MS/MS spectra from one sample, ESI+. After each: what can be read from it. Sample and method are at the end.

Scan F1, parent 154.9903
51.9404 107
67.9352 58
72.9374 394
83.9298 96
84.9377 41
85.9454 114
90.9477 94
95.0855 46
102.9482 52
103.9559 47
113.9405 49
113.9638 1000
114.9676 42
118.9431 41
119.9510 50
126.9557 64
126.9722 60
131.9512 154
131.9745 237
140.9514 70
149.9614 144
Reads as inorganic or metal-containing ion. Retention time: 0.2 min.

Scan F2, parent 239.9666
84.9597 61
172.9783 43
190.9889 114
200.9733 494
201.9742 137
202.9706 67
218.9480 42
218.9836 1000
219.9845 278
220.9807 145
Reads as inorganic or metal-containing ion. Retention time: 0.2 min.

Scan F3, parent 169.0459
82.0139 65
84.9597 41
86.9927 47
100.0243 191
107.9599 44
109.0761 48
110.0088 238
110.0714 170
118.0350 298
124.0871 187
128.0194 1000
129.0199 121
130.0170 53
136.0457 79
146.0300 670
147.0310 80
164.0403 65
Probably not a sample metabolite as such: magnesium adduct ion, MgC5H9N2O3+. A better scan would help confirm this. Retention time: 0.2 min.

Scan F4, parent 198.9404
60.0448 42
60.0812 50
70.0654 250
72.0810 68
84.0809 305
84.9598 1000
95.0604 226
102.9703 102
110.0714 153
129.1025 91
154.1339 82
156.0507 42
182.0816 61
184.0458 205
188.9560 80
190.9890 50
No formula scored well. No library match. Retention time: 0.2 min.

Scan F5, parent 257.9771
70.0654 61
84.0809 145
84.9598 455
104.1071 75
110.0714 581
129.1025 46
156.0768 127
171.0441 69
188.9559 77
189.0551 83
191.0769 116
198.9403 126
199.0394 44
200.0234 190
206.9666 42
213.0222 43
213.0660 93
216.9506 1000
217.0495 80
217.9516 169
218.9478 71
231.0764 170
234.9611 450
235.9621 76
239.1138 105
Reads as inorganic or metal-containing ion. Retention time: 0.2 min.

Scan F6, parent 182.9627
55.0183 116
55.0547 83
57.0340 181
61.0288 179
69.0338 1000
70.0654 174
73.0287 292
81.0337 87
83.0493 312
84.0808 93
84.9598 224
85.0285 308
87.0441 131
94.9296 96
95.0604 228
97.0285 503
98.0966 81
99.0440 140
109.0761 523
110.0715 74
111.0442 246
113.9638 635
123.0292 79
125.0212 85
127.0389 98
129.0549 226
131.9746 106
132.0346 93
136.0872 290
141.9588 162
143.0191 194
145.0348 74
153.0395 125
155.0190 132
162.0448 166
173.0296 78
No formula scored well. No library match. Retention time: 0.2 min.

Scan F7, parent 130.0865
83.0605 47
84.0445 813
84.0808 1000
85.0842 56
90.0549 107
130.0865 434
Tentatively Pipecolic acid, O=C(O)C1CCCCN1 (C6H11NO2, [M+H]+). Likely class: Carboxylic acids and derivatives. Retention time: 0.2 min.
Assigned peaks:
84.0445: C4H6NO+ (loss of C2H6O)
84.0808: C5H10N+ (loss of CH2O2)
90.0549: C3H8NO2+ (loss of C3H4)
130.0865: precursor
Chance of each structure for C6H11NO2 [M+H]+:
Pipecolic acid, O=C(O)C1CCCCN1 (70%)
something else (30%)

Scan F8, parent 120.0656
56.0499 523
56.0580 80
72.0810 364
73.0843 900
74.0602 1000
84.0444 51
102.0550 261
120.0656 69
Tentatively threonine, CC(O)C(N)C(=O)O (C4H9NO3, [M+H]+). Retention time: 0.2 min.
Assigned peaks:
56.0499: C3H6N+ (loss of CH2O2 + H2O)
74.0602: C3H8NO+ (loss of CH2O2)
84.0444: C4H6NO+ (loss of 2 H2O)
102.0550: C4H8NO2+ (loss of H2O)
120.0656: precursor
Chance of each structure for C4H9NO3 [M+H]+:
threonine, CC(O)C(N)C(=O)O (65%)
something else (35%)

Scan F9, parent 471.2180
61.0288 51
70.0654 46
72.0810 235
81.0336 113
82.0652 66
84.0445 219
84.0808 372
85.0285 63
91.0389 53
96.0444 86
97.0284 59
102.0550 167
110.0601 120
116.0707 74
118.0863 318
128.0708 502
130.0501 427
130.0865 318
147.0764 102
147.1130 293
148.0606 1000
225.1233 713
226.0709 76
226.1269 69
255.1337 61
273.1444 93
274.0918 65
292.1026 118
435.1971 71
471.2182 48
Composition C18H35N2O12+; not identified further. A better scan would help confirm this. Retention time: 0.2 min.
Assigned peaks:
61.0288: C2H5O2+
70.0654: C4H8N+
72.0810: C4H10N+
81.0336: C5H5O+
82.0652: C5H8N+
84.0445: C4H6NO+
84.0808: C5H10N+
85.0285: C4H5O2+
91.0389: C3H7O3+
96.0444: C5H6NO+
97.0284: C5H5O2+
102.0550: C4H8NO2+
110.0601: C6H8NO+
116.0707: C5H10NO2+
118.0863: C5H12NO2+
128.0708: C6H10NO2+
130.0501: C5H8NO3+
130.0865: C6H12NO2+
147.0764: C5H11N2O3+
147.1130: C6H15N2O2+
148.0606: C5H10NO4+
225.1233: C11H17N2O3+
226.0709: C10H12NO5+
255.1337: C12H19N2O4+
273.1444: C12H21N2O5+ (loss of C6H14O7)
292.1026: C11H18NO8+ (loss of C7H17NO4)
435.1971: C18H31N2O10+ (loss of 2 H2O)
471.2182: precursor

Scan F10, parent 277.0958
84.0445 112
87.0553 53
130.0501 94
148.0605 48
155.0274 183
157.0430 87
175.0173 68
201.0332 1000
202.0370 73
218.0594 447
Candidate ion formulas, none certain: C9H17N4O4S+, score 0.56. Top candidate: [M+H]+ of C9H16N4O4S. Under C9H17N4O4S+: assigned ions: 218.0594 C7H12N3O3S+, 201.0332 C7H9N2O3S+, 175.0173 C5H7N2O3S+, 157.0430 C6H9N2OS+, 155.0274 C6H7N2OS+, 148.0605 C5H10NO4+, 130.0501 C5H8NO3+, 87.0553 C3H7N2O+, 84.0445 C4H6NO+. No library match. Retention time: 0.3 min.

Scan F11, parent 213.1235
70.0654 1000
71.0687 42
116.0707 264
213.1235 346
Likely Pro-Pro, O=C(O)C1CCCN1C(=O)C1CCCN1 or a close isomer (C10H16N2O3, [M+H]+). Likely class: Carboxylic acids and derivatives. Retention time: 0.3 min.
Assigned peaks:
70.0654: C4H8N+ (loss of C6H9NO3)
116.0707: C5H10NO2+ (loss of C5H7NO)
213.1235: precursor
Chance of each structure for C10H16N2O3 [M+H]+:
Pro-Pro, O=C(O)C1CCCN1C(=O)C1CCCN1 (74%)
something else (26%)

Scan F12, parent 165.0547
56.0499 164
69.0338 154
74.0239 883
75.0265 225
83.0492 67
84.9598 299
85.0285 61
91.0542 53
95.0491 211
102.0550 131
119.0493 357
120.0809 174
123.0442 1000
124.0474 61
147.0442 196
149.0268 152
Precursor loses H2O to 147.0442, C2H2O to 123.0442, CH2O2 to 119.0493. Fragments with one fitting formula: 123.0442 C7H7O2+, 102.0550 C4H8NO2+, 95.0491 C6H7O+, 91.0542 C7H7+, 85.0285 C4H5O2+, 83.0492 C5H7O+, 69.0338 C4H5O+, 56.0499 C3H6N+. No formula scored well. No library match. Retention time: 0.3 min.

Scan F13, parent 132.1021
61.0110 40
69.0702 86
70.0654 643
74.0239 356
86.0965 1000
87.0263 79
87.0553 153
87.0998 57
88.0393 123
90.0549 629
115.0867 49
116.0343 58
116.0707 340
[M+H]+ of C6H13NO2; a weak lead is Leucine, CC(C)CC(N)C(=O)O or something close to it. Likely class: Carboxylic acids and derivatives. Retention time: 0.3 min.
Assigned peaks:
69.0702: C5H9+ (loss of CH5NO2)
70.0654: C4H8N+ (loss of C2H6O2)
74.0239: C2H4NO2+ (loss of C4H10)
86.0965: C5H12N+ (loss of CH2O2)
88.0393: C3H6NO2+ (loss of C3H8)
90.0549: C3H8NO2+ (loss of C3H6)
116.0707: C5H10NO2+ (loss of CH4)
Chance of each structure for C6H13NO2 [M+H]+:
Leucine, CC(C)CC(N)C(=O)O (65%)
Isoleucine, CCC(C)C(N)C(=O)O (3%)
something else (32%)

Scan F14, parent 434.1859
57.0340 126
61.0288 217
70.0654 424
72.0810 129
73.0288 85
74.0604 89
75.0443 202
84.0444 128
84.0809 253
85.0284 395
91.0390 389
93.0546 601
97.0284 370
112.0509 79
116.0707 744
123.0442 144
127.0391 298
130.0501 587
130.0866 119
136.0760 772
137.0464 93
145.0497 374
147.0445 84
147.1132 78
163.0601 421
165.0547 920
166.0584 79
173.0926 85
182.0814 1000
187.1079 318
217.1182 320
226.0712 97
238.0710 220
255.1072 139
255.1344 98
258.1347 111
Tentative composition C15H32NO13+. Likely class: Glycerolipids. A better scan would help confirm this. Retention time: 0.3 min.
Assigned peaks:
57.0340: C3H5O+
61.0288: C2H5O2+
73.0288: C3H5O2+
75.0443: C3H7O2+
85.0284: C4H5O2+
91.0390: C3H7O3+
93.0546: C3H9O3+
97.0284: C5H5O2+
123.0442: C7H7O2+
127.0391: C6H7O3+
145.0497: C6H9O4+
147.0445: C9H7O2+
163.0601: C6H11O5+
165.0547: C9H9O3+
182.0814: C9H12NO3+
226.0712: C10H12NO5+
238.0710: C11H12NO5+ (loss of C4H20O8)
255.1072: C9H19O8+ (loss of C6H13NO5)
258.1347: C12H20NO5+ (loss of C3H12O8)

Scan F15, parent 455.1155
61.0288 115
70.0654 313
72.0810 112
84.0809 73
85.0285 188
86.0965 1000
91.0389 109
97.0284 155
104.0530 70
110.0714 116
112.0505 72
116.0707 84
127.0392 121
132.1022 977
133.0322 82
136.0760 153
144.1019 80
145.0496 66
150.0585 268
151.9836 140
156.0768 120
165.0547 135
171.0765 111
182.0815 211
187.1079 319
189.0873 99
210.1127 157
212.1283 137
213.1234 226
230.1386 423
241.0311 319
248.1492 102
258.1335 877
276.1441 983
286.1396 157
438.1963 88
Candidate ion formulas, none certain: C16H27N2O9S2+, score 0.83. Under C16H27N2O9S2+: fragments: 276.1441 C12H22NO6+, 258.1335 C12H20NO5+, 248.1492 C11H22NO5+, 230.1386 C11H20NO4+, 213.1234 C10H17N2O3+, 212.1283 C11H18NO3+, 210.1127 C11H16NO3+, 189.0873 C7H13N2O4+, 187.1079 C8H15N2O3+, 182.0815 C9H12NO3+, 171.0765 C7H11N2O3+, 165.0547 C9H9O3+, 150.0585 C5H12NO2S+, 145.0496 C6H9O4+, 144.1019 C7H14NO2+, 136.0760 C8H10NO+, 133.0322 C5H9O2S+, 132.1022 C6H14NO2+, 127.0392 C6H7O3+, 116.0707 C5H10NO2+, 104.0530 C4H10NS+, 97.0284 C5H5O2+, 91.0389 C3H7O3+, 86.0965 C5H12N+, 85.0285 C4H5O2+, 84.0809 C5H10N+, 72.0810 C4H10N+, 70.0654 C4H8N+, 61.0288 C2H5O2+. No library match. Retention time: 0.3 min.

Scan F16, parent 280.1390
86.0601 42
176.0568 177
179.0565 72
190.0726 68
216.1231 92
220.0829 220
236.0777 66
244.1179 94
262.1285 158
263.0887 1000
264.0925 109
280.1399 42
Tentative composition C11H22NO7+. Some main peaks are unassigned, so the spectrum may be mixed. Retention time: 0.3 min.

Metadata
Organism: Homo sapiens
Instrument: Q Exactive
Preparation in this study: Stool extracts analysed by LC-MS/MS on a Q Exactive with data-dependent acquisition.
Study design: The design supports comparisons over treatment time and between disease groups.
Run details: material: feces; clinical group: Crohn's disease; time: week 2
Project: Untargeted Metabolomics Samples UCSD
